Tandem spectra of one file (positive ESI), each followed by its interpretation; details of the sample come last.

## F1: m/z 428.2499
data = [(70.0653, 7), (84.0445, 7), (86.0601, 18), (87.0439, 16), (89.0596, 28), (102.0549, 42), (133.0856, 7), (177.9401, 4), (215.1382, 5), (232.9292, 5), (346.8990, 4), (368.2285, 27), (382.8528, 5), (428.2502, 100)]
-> Ion C19H34N5O6+, likely [M+H]+ of C19H33N5O6; structure open. A better scan would help confirm this. Confidence 0.89. RT 118 s.
Structure candidates for C19H33N5O6 [M+H]+, most likely first: 0.07 CC(C)C(NC(=O)C1CCCN1C(=O)C(NC(=O)C(N)CC(N)=O)C(C)C)C(=O)O (in silico); 0.04 CC(N)C(=O)NC(C)C(=O)NC(C)C(=O)N1CCCC1C(=O)NC(C(=O)O)C(C)C; 0.89 other
Peak formulas, by exact mass: 428.2502 = precursor; 368.2285 = C17H30N5O4+; 215.1382 = C10H19N2O3+; 102.0549 = C4H8NO2+; 89.0596 = C4H9O2+; 87.0439 = C4H7O2+; 86.0601 = C4H8NO+; 84.0445 = C4H6NO+; 70.0653 = C4H8N+

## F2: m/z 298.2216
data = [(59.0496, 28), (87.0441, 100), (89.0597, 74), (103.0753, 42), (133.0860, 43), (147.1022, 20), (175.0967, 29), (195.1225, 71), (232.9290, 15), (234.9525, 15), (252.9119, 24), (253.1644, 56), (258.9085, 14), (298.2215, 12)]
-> Mass differences fit C2H7N to 253.1644. Low-mass fragments fit 89.0597 C4H9O2+, 87.0441 C4H7O2+, 59.0496 C3H7O+. Possible markers: 89.0597 (polyethylene glycol unit). RT 117 s.

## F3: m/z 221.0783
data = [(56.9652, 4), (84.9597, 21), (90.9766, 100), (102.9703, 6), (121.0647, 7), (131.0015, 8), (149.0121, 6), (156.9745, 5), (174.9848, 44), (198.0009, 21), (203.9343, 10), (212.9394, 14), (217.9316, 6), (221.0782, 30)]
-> Ion formula probably C10H14NaO4+. Another ion of the same compound would help confirm this. Some main peaks are unassigned, so the spectrum may be mixed. RT 116 s.

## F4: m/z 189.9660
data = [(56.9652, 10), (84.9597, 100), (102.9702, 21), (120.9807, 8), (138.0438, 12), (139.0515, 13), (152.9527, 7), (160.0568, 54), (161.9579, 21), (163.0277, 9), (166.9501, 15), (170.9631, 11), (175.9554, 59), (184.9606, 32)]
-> Likely inorganic or metal-containing ion. Confidence 0.80. RT 118 s.

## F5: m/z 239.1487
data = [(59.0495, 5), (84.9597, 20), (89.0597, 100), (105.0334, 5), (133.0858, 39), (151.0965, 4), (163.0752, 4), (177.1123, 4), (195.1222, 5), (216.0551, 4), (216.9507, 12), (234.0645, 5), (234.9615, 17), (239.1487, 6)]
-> [M+H]+ of C10H22O6, probably pentaethylene glycol, OCCOCCOCCOCCOCCO. Class: Organooxygen compounds. Confidence 0.86. RT 122 s.
Structure candidates for C10H22O6 [M+H]+, most likely first: 0.86 pentaethylene glycol, OCCOCCOCCOCCOCCO; 0.14 other
Peak formulas, by exact mass: 239.1487 = precursor; 195.1222 = C8H19O5+; 151.0965 = C6H15O4+ (*OCCOCCOCCO); 105.0334 = C7H5O+; 89.0597 = C4H9O2+ (*CCOCCO); 59.0495 = C3H7O+

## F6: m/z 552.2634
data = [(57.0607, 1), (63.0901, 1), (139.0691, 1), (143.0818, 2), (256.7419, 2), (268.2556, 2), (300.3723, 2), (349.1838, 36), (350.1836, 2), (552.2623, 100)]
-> Ion formula probably C23H39N5NaO9+. Another ion of the same compound would help confirm this. Confidence 0.54. RT 122 s.
Peak formulas, by exact mass: 552.2623 = precursor; 143.0818 = C6H11N2O2+

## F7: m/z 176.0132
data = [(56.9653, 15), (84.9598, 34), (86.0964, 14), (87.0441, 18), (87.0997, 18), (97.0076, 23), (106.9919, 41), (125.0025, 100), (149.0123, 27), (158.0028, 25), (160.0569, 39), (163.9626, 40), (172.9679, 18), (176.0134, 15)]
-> Reads as calcium adduct ion (CaC6H6N3O+). Confidence 0.83. RT 121 s.

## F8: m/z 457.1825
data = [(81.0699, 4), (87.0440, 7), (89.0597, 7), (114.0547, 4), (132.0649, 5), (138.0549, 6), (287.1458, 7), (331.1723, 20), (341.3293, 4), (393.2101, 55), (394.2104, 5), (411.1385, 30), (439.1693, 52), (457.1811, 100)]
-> Low-mass fragments fit 138.0549 C7H8NO2+, 132.0649 C5H10NO3+, 114.0547 C5H8NO2+, 89.0597 C4H9O2+, 87.0440 C4H7O2+, 81.0699 C6H9+. RT 120 s.

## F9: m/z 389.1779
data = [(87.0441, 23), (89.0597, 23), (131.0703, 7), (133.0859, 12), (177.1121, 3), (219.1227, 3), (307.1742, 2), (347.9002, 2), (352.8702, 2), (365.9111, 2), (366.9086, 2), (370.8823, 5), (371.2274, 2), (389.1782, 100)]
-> Ion formula probably C16H30NaO9+. Another ion of the same compound would help confirm this. Confidence 0.73. RT 121 s.
Peak formulas, by exact mass: 389.1782 = precursor; 307.1742 = C14H27O7+; 219.1227 = C10H19O5+; 177.1121 = C8H17O4+; 131.0703 = C6H11O3+; 89.0597 = C4H9O2+; 87.0441 = C4H7O2+

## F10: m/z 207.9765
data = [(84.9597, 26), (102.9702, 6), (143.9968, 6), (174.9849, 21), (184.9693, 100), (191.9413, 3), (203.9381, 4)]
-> Likely inorganic or metal-containing ion. Confidence 0.80. RT 122 s.

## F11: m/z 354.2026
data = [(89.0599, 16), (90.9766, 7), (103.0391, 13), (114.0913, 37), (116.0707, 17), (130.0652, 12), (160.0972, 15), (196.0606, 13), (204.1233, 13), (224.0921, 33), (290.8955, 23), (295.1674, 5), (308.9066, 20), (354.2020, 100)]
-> Ion formula probably C17H28N3O5+. A better scan would help confirm this. Confidence 0.72. RT 117 s.
Peak formulas, by exact mass: 354.2020 = precursor; 224.0921 = C11H14NO4+; 204.1233 = C9H18NO4+; 196.0606 = C9H10NO4+; 160.0972 = C7H14NO3+; 130.0652 = C9H8N+; 116.0707 = C5H10NO2+; 114.0913 = C6H12NO+; 103.0391 = C4H7O3+

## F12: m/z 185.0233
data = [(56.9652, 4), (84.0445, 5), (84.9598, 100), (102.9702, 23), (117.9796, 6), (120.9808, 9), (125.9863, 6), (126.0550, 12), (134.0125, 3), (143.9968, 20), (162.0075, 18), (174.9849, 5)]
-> Reads as calcium adduct ion (CaC5H9N2O3+). Confidence 0.93. RT 119 s.

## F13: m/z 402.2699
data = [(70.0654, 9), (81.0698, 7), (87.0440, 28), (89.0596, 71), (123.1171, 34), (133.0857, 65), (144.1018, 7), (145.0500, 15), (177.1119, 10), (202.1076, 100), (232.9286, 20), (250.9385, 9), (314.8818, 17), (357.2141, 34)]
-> Ion formula probably C17H40NO9+. Confidence 0.53. RT 118 s.
Peak formulas, by exact mass: 202.1076 = C9H16NO4+; 177.1119 = C8H17O4+; 145.0500 = C6H9O4+; 123.1171 = C9H15+; 89.0596 = C4H9O2+; 87.0440 = C4H7O2+; 81.0698 = C6H9+

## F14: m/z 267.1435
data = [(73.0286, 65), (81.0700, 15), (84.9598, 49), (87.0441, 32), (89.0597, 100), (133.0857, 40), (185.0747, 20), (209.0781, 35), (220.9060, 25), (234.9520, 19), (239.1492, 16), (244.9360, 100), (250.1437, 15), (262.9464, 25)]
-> Ion C11H23O7+, likely [M+H]+ of C11H22O7; structure open. RT 117 s.

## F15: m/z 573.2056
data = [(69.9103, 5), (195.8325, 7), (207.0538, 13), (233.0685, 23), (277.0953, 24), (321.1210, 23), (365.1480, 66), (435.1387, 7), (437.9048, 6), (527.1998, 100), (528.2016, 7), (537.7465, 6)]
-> Mass differences fit CH2O2 to 527.1998. Tentative formulas, best first: C21H38N2O14P+, score 0.20. RT 120 s.

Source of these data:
Species: Homo sapiens
Acquired on: Q Exactive
Study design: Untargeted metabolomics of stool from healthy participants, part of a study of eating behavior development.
Extract: ethanol-water (9:1)
Clinical group: healthy
Method: C18 RP-UHPLC, Q Exactive, positive mode
Material: stool
Title: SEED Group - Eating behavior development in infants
